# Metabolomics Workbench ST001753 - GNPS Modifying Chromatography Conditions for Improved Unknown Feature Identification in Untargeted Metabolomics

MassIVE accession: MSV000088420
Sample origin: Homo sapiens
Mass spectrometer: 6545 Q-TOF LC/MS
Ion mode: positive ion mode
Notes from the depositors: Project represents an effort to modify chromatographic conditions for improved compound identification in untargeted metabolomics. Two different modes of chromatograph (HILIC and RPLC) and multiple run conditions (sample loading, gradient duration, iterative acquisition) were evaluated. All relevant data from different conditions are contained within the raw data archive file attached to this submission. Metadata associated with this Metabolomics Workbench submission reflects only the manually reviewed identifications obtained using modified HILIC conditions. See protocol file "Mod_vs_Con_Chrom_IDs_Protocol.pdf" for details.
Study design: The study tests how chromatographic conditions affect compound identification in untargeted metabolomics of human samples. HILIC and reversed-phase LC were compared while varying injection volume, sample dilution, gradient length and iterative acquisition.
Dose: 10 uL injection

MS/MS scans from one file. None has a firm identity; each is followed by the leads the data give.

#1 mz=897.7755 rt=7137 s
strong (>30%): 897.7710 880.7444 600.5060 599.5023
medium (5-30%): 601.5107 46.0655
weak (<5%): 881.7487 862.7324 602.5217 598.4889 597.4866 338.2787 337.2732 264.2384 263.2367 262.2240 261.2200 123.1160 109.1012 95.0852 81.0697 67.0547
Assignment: Losses from the precursor: NH3 to 880.7444. Fragments with one fitting formula: 46.0655 C2H8N+. Formula: undetermined. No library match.

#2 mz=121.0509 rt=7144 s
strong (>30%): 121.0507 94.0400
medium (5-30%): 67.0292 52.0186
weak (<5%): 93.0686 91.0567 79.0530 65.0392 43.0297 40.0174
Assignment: [M+H]+ of C5H4N4, probably Purine, c1ncc2nc[nH]c2n1. (p = 0.86).
Chance of each structure for C5H4N4 [M+H]+: Purine, c1ncc2nc[nH]c2n1 86%; not listed 14%
Annotated peaks: 121.0507: C5H5N4+ (precursor); 94.0400: C4H4N3+; 67.0292: C3H3N2+; 52.0186: C3H2N+

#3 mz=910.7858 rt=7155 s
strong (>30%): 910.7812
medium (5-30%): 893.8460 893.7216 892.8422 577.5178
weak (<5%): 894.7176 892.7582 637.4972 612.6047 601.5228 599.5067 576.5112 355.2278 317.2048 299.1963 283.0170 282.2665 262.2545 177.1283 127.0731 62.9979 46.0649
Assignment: Ion formula probably C58H104NO6+.

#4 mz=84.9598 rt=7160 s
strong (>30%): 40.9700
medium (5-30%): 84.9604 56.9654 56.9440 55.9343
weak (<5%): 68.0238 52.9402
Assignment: Reads as inorganic or metal-containing ion. (p = 0.80)

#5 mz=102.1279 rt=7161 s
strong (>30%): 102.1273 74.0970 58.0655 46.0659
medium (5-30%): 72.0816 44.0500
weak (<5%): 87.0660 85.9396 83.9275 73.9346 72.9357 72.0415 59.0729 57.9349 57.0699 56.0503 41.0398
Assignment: Tentatively Triethylamine, CCN(CC)CC (C6H15N, [M+H]+). The call may need more than this one scan. (p = 0.54).
Chance of each structure for C6H15N [M+H]+: Triethylamine, CCN(CC)CC 54%; not listed 46%
Annotated peaks: 102.1273: C6H16N+ (precursor); 74.0970: C4H12N+; 72.0816: C4H10N+; 58.0655: C3H8N+; 46.0659: C2H8N+; 44.0500: C2H6N+

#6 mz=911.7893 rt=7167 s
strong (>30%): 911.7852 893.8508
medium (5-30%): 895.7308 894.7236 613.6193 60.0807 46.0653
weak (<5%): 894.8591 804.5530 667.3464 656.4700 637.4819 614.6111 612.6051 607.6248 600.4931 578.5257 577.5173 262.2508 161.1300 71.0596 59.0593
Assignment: Ion formula probably C58H104NO6+. The selected precursor is its M+1 isotope peak.

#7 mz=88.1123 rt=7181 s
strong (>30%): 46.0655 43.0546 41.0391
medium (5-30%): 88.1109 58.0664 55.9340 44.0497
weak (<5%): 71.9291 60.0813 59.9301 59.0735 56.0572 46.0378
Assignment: Likely formula C5H13N ([M+H]+, ion C5H14N+). Class: Organonitrogen compounds. (p = 0.89).
Chance of each structure for C5H13N [M+H]+: N-ethylpropan-1-amine, CCCNCC 16%; N,N-dimethylpropan-1-amine, CCCN(C)C 8%; N-ethylpropan-2-amine, CCNC(C)C 4%; methanidyl-methyl-propan-2-ylazanium, [CH2-][NH+](C)C(C)C 3%; not listed 69%
Annotated peaks: 60.0813: C3H10N+; 46.0655: C2H8N+; 44.0497: C2H6N+; 43.0546: C3H7+; 41.0391: C3H5+

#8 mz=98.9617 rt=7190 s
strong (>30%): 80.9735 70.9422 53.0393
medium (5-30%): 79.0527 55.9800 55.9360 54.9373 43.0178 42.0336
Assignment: Reads as inorganic or metal-containing ion. A better scan would help confirm this. (p = 0.78)

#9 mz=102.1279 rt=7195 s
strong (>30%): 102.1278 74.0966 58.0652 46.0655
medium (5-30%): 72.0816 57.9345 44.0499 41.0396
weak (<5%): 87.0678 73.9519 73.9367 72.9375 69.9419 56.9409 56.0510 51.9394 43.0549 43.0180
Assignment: [M+H]+ of C6H15N, probably Triethylamine, CCN(CC)CC. Class: Organonitrogen compounds. (p = 0.80).
Chance of each structure for C6H15N [M+H]+: Triethylamine, CCN(CC)CC 80%; not listed 20%
Annotated peaks: 102.1278: C6H16N+ (precursor); 74.0966: C4H12N+; 72.0816: C4H10N+; 58.0652: C3H8N+; 46.0655: C2H8N+; 44.0499: C2H6N+

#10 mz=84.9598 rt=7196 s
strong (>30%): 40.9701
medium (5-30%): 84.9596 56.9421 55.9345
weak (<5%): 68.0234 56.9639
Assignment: Reads as inorganic or metal-containing ion. (p = 0.80)

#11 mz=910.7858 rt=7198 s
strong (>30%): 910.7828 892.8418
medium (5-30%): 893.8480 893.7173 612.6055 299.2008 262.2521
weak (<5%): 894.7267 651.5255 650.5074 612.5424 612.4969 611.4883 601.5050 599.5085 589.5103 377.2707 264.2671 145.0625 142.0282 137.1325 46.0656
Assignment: Ion formula probably C58H104NO6+.

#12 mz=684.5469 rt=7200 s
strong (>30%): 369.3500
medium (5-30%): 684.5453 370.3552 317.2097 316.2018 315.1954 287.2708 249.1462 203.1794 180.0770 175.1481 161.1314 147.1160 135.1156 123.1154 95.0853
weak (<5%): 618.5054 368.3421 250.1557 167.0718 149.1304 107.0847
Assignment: Fragments with one fitting formula: 147.1160 C11H15+, 95.0853 C7H11+. Formula: undetermined. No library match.

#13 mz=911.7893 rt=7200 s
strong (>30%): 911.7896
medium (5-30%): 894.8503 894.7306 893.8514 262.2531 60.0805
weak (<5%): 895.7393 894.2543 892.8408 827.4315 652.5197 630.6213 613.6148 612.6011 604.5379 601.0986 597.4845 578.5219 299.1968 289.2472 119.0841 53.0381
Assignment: Ion formula probably C58H104NO6+. The selected precursor is its M+1 isotope peak.

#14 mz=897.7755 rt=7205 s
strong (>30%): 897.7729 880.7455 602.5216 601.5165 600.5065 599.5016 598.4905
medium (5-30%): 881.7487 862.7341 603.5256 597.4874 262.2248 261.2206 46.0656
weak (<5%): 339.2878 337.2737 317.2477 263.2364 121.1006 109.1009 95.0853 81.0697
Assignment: Losses from the precursor: NH3 to 880.7455. Fragments with one fitting formula: 46.0656 C2H8N+. Formula: undetermined. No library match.

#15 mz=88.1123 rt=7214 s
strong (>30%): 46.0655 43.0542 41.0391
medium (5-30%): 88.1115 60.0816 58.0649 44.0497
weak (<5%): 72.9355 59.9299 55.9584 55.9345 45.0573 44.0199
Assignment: Likely formula C5H13N ([M+H]+, ion C5H14N+). Class: Organonitrogen compounds. (p = 0.89).
Chance of each structure for C5H13N [M+H]+: N-ethylpropan-1-amine, CCCNCC 16%; N,N-dimethylpropan-1-amine, CCCN(C)C 8%; N-ethylpropan-2-amine, CCNC(C)C 4%; methanidyl-methyl-propan-2-ylazanium, [CH2-][NH+](C)C(C)C 3%; not listed 69%
Annotated peaks: 88.1115: C5H14N+ (precursor); 60.0816: C3H10N+; 58.0649: C3H8N+; 46.0655: C2H8N+; 44.0497: C2H6N+; 43.0542: C3H7+; 41.0391: C3H5+

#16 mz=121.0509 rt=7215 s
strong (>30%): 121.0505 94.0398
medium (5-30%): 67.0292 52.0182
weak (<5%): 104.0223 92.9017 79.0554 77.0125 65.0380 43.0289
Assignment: [M+H]+ of C5H4N4, probably Purine, c1ncc2nc[nH]c2n1. (p = 0.86).
Chance of each structure for C5H4N4 [M+H]+: Purine, c1ncc2nc[nH]c2n1 86%; not listed 14%
Annotated peaks: 121.0505: C5H5N4+ (precursor); 94.0398: C4H4N3+; 67.0292: C3H3N2+; 52.0182: C3H2N+

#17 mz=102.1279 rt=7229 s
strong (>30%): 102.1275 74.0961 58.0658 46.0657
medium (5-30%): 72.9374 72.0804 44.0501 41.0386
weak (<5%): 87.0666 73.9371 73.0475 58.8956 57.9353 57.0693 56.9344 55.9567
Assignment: [M+H]+ of C6H15N, probably Triethylamine, CCN(CC)CC. Class: Organonitrogen compounds. (p = 0.80).
Chance of each structure for C6H15N [M+H]+: Triethylamine, CCN(CC)CC 80%; not listed 20%
Annotated peaks: 102.1275: C6H16N+ (precursor); 74.0961: C4H12N+; 72.0804: C4H10N+; 58.0658: C3H8N+; 57.0693: C4H9+; 46.0657: C2H8N+; 44.0501: C2H6N+; 41.0386: C3H5+

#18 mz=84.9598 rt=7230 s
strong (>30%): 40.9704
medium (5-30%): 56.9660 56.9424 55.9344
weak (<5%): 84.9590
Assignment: Reads as inorganic or metal-containing ion. (p = 0.80)

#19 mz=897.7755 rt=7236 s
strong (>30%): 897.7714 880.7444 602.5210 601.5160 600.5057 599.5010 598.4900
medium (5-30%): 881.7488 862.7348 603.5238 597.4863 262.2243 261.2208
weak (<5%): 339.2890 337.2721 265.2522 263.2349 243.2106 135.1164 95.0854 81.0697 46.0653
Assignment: Losses from the precursor: NH3 to 880.7444. Fragments with one fitting formula: 135.1164 C10H15+, 95.0854 C7H11+, 81.0697 C6H9+. Formula: undetermined. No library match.

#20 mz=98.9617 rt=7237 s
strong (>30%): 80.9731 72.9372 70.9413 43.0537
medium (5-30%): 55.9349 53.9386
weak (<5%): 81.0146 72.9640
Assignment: Reads as inorganic or metal-containing ion. (p = 0.80)

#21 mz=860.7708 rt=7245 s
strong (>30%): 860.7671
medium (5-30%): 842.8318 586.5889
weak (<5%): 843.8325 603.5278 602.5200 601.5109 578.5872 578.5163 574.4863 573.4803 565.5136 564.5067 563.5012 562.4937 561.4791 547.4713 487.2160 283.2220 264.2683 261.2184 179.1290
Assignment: Ion formula probably C54H102NO6+.

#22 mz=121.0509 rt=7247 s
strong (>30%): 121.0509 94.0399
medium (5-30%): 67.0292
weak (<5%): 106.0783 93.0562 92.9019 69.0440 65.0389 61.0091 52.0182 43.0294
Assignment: [M+H]+ of C5H4N4, probably Purine, c1ncc2nc[nH]c2n1. (p = 0.86).
Chance of each structure for C5H4N4 [M+H]+: Purine, c1ncc2nc[nH]c2n1 86%; not listed 14%
Annotated peaks: 121.0509: C5H5N4+ (precursor); 94.0399: C4H4N3+; 67.0292: C3H3N2+; 52.0182: C3H2N+
